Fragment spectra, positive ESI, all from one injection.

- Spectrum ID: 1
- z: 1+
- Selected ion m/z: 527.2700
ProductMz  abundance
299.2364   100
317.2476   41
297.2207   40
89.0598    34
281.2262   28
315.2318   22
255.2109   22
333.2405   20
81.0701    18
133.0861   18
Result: Formula candidates: C23H43O13+, score 0.67. Top candidate: [M+H]+ of C23H42O13. Assuming C23H43O13+: peaks explained: 317.2476 C21H33O2+, 315.2318 C21H31O2+, 299.2364 C21H31O+, 297.2207 C21H29O+, 281.2262 C21H29+, 255.2109 C19H27+, 133.0861 C6H13O3+, 89.0598 C4H9O2+, 81.0701 C6H9+. Retention time: 157 s.

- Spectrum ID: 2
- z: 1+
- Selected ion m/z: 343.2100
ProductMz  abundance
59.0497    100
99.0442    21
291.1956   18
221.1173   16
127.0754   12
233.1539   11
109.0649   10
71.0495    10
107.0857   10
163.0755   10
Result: Best ion formula, uncertain: C18H31O6+. Confidence 0.78. Retention time: 158 s.
Peaks: m/z 59.0497 C3H7O+; m/z 71.0495 C4H7O+; m/z 99.0442 C5H7O2+; m/z 107.0857 C8H11+; m/z 109.0649 C7H9O+; m/z 127.0754 C7H11O2+; m/z 163.0755 C10H11O2+; m/z 233.1539 C15H21O2+

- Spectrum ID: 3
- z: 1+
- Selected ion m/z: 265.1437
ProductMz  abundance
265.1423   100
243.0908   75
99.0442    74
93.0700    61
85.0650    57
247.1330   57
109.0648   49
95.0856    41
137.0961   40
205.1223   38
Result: Ion formula C15H21O4+; adduct and structure open. Confidence 1.00. Retention time: 158 s.
Peaks: m/z 85.0650 C5H9O+; m/z 93.0700 C7H9+; m/z 95.0856 C7H11+; m/z 99.0442 C5H7O2+; m/z 109.0648 C7H9O+; m/z 137.0961 C9H13O+; m/z 205.1223 C13H17O2+ loss of C2H4O2; m/z 247.1330 C15H19O3+ loss of H2O; m/z 265.1423 C15H21O4+ (precursor)

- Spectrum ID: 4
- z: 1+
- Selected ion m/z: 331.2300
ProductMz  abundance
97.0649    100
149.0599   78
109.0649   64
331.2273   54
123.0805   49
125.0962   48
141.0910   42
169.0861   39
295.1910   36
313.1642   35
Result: Formula candidates: C18H35O3S+, score 0.13. Retention time: 160 s.

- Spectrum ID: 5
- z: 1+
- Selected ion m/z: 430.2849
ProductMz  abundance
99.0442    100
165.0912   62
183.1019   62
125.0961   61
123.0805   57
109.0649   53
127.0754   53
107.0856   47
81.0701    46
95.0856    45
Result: Low-mass fragments fit 107.0856 C8H11+, 95.0856 C7H11+, 81.0701 C6H9+. Retention time: 160 s.

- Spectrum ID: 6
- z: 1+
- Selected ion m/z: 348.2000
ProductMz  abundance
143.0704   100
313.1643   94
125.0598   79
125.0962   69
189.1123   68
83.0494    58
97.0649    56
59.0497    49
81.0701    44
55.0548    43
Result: Likely formula C16H26O7 ([M+NH4]+, ion C16H30NO7+). Confidence 0.82. Retention time: 161 s.
Peaks: m/z 55.0548 C4H7+; m/z 59.0497 C3H7O+; m/z 81.0701 C6H9+; m/z 83.0494 C5H7O+; m/z 97.0649 C6H9O+; m/z 125.0598 C7H9O2+; m/z 125.0962 C8H13O+; m/z 143.0704 C7H11O3+; m/z 189.1123 C9H17O4+; m/z 313.1643 C16H25O6+ loss of H2O + NH3
Ranked candidates for C16H26O7 [M+NH4]+: O=C(O)CCCCCCCC(=O)OC(=O)CCCCCC(=O)O (in silico): 0.11; not listed: 0.89

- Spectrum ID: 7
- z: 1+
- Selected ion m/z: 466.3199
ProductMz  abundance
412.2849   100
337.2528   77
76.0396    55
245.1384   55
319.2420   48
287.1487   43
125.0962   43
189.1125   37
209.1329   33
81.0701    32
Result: Tentatively glycocholic acid, CC(CCC(=O)NCC(=O)O)C1CCC2C3C(O)CC4CC(O)CCC4(C)C3CC(O)C12C (C26H43NO6, [M+H]+). Confidence 0.51. Retention time: 161 s.
Peaks: m/z 76.0396 C2H6NO2+; m/z 81.0701 C6H9+; m/z 125.0962 C8H13O+; m/z 189.1125 C9H17O4+; m/z 209.1329 C16H17+; m/z 245.1384 C12H21O5+; m/z 287.1487 C14H23O6+; m/z 319.2420 C24H31+; m/z 337.2528 C24H33O+; m/z 412.2849 C26H38NO3+ loss of 3 H2O
Ranked candidates for C26H43NO6 [M+H]+: glycocholic acid, CC(CCC(=O)NCC(=O)O)C1CCC2C3C(O)CC4CC(O)CCC4(C)C3CC(O)C12C: 0.51; CC(CCC(=O)NCC(=O)O)C1CCC2C3(O)CCC4CC(O)CCC4(C)C3CC(O)C12C: 0.07; glycohyocholic acid, CC(CCC(=O)NCC(=O)O)C1CCC2C3C(O)C(O)C4CC(O)CCC4(C)C3CCC12C: 0.06; not listed: 0.36

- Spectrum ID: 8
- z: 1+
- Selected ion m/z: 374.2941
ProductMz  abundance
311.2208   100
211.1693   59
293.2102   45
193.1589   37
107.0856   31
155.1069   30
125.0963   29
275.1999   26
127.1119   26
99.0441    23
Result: Low-mass fragments fit 107.0856 C8H11+. Retention time: 162 s.

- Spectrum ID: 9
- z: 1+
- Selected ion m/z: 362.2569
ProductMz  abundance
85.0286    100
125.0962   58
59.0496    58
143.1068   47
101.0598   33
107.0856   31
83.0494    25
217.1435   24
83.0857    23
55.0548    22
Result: Low-mass fragments fit 107.0856 C8H11+, 85.0286 C4H5O2+, 83.0857 C6H11+, 59.0496 C3H7O+, 55.0548 C4H7+. Retention time: 162 s.

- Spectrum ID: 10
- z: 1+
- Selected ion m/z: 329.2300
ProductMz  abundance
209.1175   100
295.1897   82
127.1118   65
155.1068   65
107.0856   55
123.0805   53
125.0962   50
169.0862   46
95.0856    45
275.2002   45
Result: Likely formula C18H32O5 ([M+H]+, ion C18H33O5+). Confidence 0.82. Retention time: 162 s.
Peaks: m/z 95.0856 C7H11+; m/z 107.0856 C8H11+; m/z 123.0805 C8H11O+; m/z 125.0962 C8H13O+; m/z 127.1118 C8H15O+; m/z 155.1068 C9H15O2+; m/z 169.0862 C9H13O3+; m/z 275.2002 C18H27O2+ loss of 3 H2O; m/z 295.1897 C17H27O4+ loss of CH6O

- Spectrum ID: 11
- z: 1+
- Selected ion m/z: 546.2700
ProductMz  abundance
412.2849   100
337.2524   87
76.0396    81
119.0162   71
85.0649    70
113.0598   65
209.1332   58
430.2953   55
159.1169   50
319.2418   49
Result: Formula candidates: C29H40NO9+, score 0.56. Assuming C29H40NO9+: fragments: 430.2953 C26H40NO4+, 412.2849 C26H38NO3+, 337.2524 C24H33O+, 319.2418 C24H31+, 209.1332 C16H17+, 159.1169 C12H15+, 113.0598 C6H9O2+, 85.0649 C5H9O+. Retention time: 163 s.

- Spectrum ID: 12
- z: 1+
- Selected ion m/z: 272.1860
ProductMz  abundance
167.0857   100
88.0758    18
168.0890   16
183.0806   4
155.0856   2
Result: Best ion formula, uncertain: C14H26NO4+. Some main peaks are unassigned, so the spectrum may be mixed. Retention time: 163 s.

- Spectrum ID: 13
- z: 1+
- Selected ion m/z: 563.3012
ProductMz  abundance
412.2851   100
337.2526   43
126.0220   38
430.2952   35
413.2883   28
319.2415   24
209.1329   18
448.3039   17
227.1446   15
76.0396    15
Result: Best ion formula, uncertain: C26H47N2O9S+. Likely class: Steroids and steroid derivatives. Confidence 0.78. Retention time: 164 s.
Peaks: m/z 76.0396 C2H6NO2+; m/z 126.0220 C2H8NO3S+; m/z 227.1446 C16H19O+

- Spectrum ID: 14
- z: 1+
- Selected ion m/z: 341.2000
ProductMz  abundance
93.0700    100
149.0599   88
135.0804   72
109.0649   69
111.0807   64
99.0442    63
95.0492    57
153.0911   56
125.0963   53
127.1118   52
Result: Low-mass fragments fit 93.0700 C7H9+. Retention time: 165 s.

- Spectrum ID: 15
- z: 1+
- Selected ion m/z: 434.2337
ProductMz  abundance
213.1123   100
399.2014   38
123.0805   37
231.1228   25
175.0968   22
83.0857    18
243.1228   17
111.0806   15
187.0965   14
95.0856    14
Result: Best ion formula, uncertain: C24H36NO4S+. A better scan would help confirm this. Confidence 0.57. Retention time: 166 s.
Peaks: m/z 83.0857 C6H11+; m/z 95.0856 C7H11+; m/z 111.0806 C7H11O+; m/z 123.0805 C8H11O+; m/z 175.0968 C8H15O4+; m/z 187.0965 C9H15O4+; m/z 213.1123 C11H17O4+; m/z 399.2014 C24H31O3S+ loss of H2O + NH3

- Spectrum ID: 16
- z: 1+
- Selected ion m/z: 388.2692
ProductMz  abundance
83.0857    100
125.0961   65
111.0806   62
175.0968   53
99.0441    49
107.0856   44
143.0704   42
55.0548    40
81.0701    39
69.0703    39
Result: Best ion formula, uncertain: C20H38NO6+. This ion alone may not settle the call. Confidence 0.76. Retention time: 166 s.
Peaks: m/z 55.0548 C4H7+; m/z 69.0703 C5H9+; m/z 81.0701 C6H9+; m/z 83.0857 C6H11+; m/z 99.0441 C5H7O2+; m/z 107.0856 C8H11+; m/z 111.0806 C7H11O+; m/z 125.0961 C8H13O+; m/z 143.0704 C7H11O3+; m/z 175.0968 C8H15O4+

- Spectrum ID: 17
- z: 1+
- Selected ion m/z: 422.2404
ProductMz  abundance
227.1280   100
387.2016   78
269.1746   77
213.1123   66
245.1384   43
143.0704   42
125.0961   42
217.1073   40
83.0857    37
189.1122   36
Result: Best ion formula, uncertain: C19H36NO9+. Retention time: 167 s.
Peaks: m/z 83.0857 C6H11+; m/z 125.0961 C8H13O+; m/z 143.0704 C7H11O3+; m/z 189.1122 C9H17O4+; m/z 213.1123 C11H17O4+; m/z 217.1073 C10H17O5+; m/z 227.1280 C12H19O4+; m/z 245.1384 C12H21O5+; m/z 269.1746 C15H25O4+; m/z 387.2016 C19H31O8+ loss of H2O + NH3

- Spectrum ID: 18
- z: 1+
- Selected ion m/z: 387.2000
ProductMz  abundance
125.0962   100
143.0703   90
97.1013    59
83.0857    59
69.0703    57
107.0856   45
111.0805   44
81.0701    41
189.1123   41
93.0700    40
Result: Best ion formula, uncertain: C19H31O8+. A better scan would help confirm this. Confidence 0.74. Retention time: 168 s.
Peaks: m/z 69.0703 C5H9+; m/z 81.0701 C6H9+; m/z 83.0857 C6H11+; m/z 93.0700 C7H9+; m/z 97.1013 C7H13+; m/z 107.0856 C8H11+; m/z 111.0805 C7H11O+; m/z 125.0962 C8H13O+; m/z 143.0703 C7H11O3+; m/z 189.1123 C9H17O4+

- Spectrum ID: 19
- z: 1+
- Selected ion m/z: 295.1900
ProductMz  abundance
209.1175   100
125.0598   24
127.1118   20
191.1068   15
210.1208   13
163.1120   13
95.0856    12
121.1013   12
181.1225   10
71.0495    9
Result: Likely formula C17H26O4 ([M+H]+, ion C17H27O4+). Confidence 0.87. Retention time: 168 s.
Peaks: m/z 71.0495 C4H7O+; m/z 95.0856 C7H11+; m/z 121.1013 C9H13+; m/z 125.0598 C7H9O2+; m/z 127.1118 C8H15O+; m/z 163.1120 C11H15O+; m/z 181.1225 C11H17O2+; m/z 191.1068 C12H15O2+; m/z 209.1175 C12H17O3+ loss of C5H10O

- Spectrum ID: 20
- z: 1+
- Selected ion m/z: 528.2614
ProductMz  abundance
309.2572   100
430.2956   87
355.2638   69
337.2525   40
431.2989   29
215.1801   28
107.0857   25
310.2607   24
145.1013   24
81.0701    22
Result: Likely formula C26H41NO8S ([M+H]+, ion C26H42NO8S+). Likely class: Steroids and steroid derivatives. Confidence 0.83. Retention time: 168 s.
Peaks: m/z 81.0701 C6H9+; m/z 107.0857 C8H11+; m/z 145.1013 C11H13+; m/z 215.1801 C16H23+; m/z 309.2572 C23H33+; m/z 337.2525 C24H33O+; m/z 355.2638 C24H35O2+; m/z 430.2956 C26H40NO4+ loss of H2O4S
Ranked candidates for C26H41NO8S [M+H]+: CC(CCC(=O)NCC(=O)O)C1CCC2C3CCC4CC(OS(=O)(=O)O)CCC4(C)C3CC(=O)C12C (in silico): 0.12; not listed: 0.88

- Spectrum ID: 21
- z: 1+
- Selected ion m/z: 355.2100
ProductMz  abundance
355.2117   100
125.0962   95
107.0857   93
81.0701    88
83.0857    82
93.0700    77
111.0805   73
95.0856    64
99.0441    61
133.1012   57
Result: Best ion formula, uncertain: C19H31O6+. A better scan would help confirm this. Confidence 0.78. Retention time: 169 s.
Peaks: m/z 81.0701 C6H9+; m/z 83.0857 C6H11+; m/z 93.0700 C7H9+; m/z 95.0856 C7H11+; m/z 99.0441 C5H7O2+; m/z 107.0857 C8H11+; m/z 111.0805 C7H11O+; m/z 125.0962 C8H13O+; m/z 133.1012 C10H13+; m/z 355.2117 C19H31O6+ (precursor)

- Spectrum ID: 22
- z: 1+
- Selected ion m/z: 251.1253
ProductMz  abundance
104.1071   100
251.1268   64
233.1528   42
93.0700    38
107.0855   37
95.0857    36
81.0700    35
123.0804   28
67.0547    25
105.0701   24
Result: Likely formula C12H20O4 ([M+Na]+, ion C12H20NaO4+). Confidence 0.92. Retention time: 169 s.
Peaks: m/z 67.0547 C5H7+; m/z 81.0700 C6H9+; m/z 93.0700 C7H9+; m/z 95.0857 C7H11+; m/z 105.0701 C8H9+; m/z 107.0855 C8H11+; m/z 123.0804 C8H11O+; m/z 251.1268 C12H20NaO4+ (precursor)

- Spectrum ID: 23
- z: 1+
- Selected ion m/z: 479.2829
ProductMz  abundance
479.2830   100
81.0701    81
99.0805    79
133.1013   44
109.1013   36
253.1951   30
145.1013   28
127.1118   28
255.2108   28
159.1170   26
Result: Best ion formula, uncertain: C27H43O5S+. Confidence 0.56. Retention time: 169 s.
Peaks: m/z 81.0701 C6H9+; m/z 99.0805 C6H11O+; m/z 109.1013 C8H13+; m/z 127.1118 C8H15O+; m/z 133.1013 C10H13+; m/z 145.1013 C11H13+; m/z 159.1170 C12H15+; m/z 253.1951 C19H25+; m/z 255.2108 C19H27+; m/z 479.2830 C27H43O5S+ (precursor)

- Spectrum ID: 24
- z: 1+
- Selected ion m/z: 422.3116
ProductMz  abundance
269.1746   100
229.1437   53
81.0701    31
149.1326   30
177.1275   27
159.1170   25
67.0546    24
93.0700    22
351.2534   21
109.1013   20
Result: Best ion formula, uncertain: C21H44NO7+. Confidence 0.90. Retention time: 169 s.
Peaks: m/z 67.0546 C5H7+; m/z 81.0701 C6H9+; m/z 93.0700 C7H9+; m/z 109.1013 C8H13+; m/z 149.1326 C11H17+; m/z 159.1170 C12H15+; m/z 177.1275 C12H17O+; m/z 229.1437 C12H21O4+; m/z 351.2534 C21H35O4+ loss of H9NO3

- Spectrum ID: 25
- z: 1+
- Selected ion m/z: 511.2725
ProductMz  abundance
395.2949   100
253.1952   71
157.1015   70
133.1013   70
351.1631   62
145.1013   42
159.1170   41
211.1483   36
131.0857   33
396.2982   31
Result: Likely formula C27H42O7S ([M+H]+, ion C27H43O7S+). Confidence 0.75. Retention time: 169 s.
Peaks: m/z 131.0857 C10H11+; m/z 133.1013 C10H13+; m/z 145.1013 C11H13+; m/z 157.1015 C12H13+; m/z 159.1170 C12H15+; m/z 211.1483 C16H19+; m/z 253.1952 C19H25+; m/z 351.1631 C19H27O4S+

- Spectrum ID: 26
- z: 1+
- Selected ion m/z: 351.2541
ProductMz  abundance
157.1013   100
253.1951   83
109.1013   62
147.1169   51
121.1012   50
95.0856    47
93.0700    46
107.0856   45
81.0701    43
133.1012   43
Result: Likely formula C21H34O4 ([M+H]+, ion C21H35O4+). Confidence 0.88. Retention time: 170 s.
Peaks: m/z 81.0701 C6H9+; m/z 93.0700 C7H9+; m/z 95.0856 C7H11+; m/z 107.0856 C8H11+; m/z 109.1013 C8H13+; m/z 121.1012 C9H13+; m/z 133.1012 C10H13+; m/z 147.1169 C11H15+; m/z 157.1013 C12H13+; m/z 253.1951 C19H25+ loss of C2H10O4

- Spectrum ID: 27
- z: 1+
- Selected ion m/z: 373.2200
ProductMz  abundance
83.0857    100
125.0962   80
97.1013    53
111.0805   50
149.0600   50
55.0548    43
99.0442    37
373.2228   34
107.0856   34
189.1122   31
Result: Best ion formula, uncertain: C19H33O7+. Confidence 0.88. Retention time: 170 s.
Peaks: m/z 55.0548 C4H7+; m/z 83.0857 C6H11+; m/z 97.1013 C7H13+; m/z 99.0442 C5H7O2+; m/z 107.0856 C8H11+; m/z 111.0805 C7H11O+; m/z 125.0962 C8H13O+; m/z 149.0600 C9H9O2+; m/z 189.1122 C9H17O4+; m/z 373.2228 C19H33O7+ (precursor)

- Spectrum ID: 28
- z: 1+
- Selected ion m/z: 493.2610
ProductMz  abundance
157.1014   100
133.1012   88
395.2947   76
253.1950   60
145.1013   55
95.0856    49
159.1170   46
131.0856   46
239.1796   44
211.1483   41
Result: Low-mass fragments fit 159.1170 C12H15+, 157.1014 C12H13+, 145.1013 C11H13+, 133.1012 C10H13+, 131.0856 C10H11+, 95.0856 C7H11+. Formula candidates: C27H41O6S+, score 0.44. Retention time: 170 s.

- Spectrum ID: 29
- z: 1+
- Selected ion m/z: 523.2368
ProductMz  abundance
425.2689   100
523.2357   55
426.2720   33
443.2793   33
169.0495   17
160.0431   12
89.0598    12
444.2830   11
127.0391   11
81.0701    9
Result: Precursor loses SO3 to 443.2793. Low-mass fragments fit 89.0598 C4H9O2+, 81.0701 C6H9+. Retention time: 170 s.

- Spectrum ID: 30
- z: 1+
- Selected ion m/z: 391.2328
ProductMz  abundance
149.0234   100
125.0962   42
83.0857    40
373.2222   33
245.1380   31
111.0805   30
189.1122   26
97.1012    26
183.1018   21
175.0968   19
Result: Best ion formula, uncertain: C19H35O8+. Retention time: 171 s.
Peaks: m/z 83.0857 C6H11+; m/z 97.1012 C7H13+; m/z 111.0805 C7H11O+; m/z 125.0962 C8H13O+; m/z 149.0234 C8H5O3+; m/z 175.0968 C8H15O4+; m/z 183.1018 C10H15O3+; m/z 189.1122 C9H17O4+; m/z 245.1380 C12H21O5+; m/z 373.2222 C19H33O7+ loss of H2O

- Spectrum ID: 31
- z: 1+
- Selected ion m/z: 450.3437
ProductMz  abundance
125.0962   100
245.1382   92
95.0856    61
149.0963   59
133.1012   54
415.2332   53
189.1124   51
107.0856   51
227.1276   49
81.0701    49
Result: Low-mass fragments fit 133.1012 C10H13+, 107.0856 C8H11+, 95.0856 C7H11+, 81.0701 C6H9+. Formula candidates: C23H48NO7+, score 0.40. Retention time: 171 s.

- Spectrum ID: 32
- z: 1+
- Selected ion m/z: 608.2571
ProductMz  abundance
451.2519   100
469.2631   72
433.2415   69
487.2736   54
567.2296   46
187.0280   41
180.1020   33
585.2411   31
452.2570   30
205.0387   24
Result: No confident match or formula. Retention time: 171 s.

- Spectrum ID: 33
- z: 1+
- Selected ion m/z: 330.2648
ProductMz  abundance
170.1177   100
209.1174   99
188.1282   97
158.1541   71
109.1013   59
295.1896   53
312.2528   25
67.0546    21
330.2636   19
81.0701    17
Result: Likely formula C18H35NO4 ([M+H]+, ion C18H36NO4+). Confidence 0.75. Retention time: 171 s.
Peaks: m/z 67.0546 C5H7+; m/z 81.0701 C6H9+; m/z 109.1013 C8H13+; m/z 158.1541 C9H20NO+; m/z 170.1177 C9H16NO2+; m/z 188.1282 C9H18NO3+; m/z 312.2528 C18H34NO3+ loss of H2O; m/z 330.2636 C18H36NO4+ (precursor)

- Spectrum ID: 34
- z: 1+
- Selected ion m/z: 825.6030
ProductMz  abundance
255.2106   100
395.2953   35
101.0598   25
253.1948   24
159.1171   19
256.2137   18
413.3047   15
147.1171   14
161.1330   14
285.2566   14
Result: Best ion formula, uncertain: C54H81O6+. Confidence 0.63. Retention time: 172 s.
Peaks: m/z 101.0598 C5H9O2+; m/z 147.1171 C11H15+; m/z 159.1171 C12H15+; m/z 161.1330 C12H17+; m/z 253.1948 C19H25+; m/z 255.2106 C19H27+; m/z 285.2566 C21H33+; m/z 395.2953 C27H39O2+; m/z 413.3047 C27H41O3+

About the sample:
Organism or sample type: Homo sapiens
Instrument: Q Exactive
Run details: material: feces; method: C18 reverse phase, positive ESI, Q Exactive; extract: ethanol-water (9:1)
